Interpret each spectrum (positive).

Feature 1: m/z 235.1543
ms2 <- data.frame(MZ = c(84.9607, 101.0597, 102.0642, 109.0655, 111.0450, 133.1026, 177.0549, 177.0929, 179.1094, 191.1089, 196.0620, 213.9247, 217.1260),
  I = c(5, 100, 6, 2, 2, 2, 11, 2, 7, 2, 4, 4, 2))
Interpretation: By mass alone: 101.0597 C5H9O2+. Candidate ion formulas, none certain: C11H23O5+ 0.15. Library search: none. RT = 2.6 min

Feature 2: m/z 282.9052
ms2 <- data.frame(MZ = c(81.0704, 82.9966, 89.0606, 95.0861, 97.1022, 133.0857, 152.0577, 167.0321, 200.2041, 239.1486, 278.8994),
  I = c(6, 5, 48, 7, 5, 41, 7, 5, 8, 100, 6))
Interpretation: By mass alone: 81.0704 C6H9+. No formula scored well. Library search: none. RT = 0.8 min

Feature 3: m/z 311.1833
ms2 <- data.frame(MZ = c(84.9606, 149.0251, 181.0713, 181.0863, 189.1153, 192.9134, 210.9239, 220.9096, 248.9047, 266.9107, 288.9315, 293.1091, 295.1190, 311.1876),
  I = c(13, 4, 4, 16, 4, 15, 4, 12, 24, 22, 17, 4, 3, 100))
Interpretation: No formula scored well. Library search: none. RT = 2.2 min

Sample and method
Sample origin: Zea mays with Bacillus subtilis
Mass spectrometer: Q-Exactive
Study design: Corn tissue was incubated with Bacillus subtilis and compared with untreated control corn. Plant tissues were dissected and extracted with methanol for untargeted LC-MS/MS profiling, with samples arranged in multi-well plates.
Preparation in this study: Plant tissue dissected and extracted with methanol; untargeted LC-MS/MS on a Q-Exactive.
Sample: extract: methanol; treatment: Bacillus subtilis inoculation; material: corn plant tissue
Title: Corn-Bacillus Interaction V
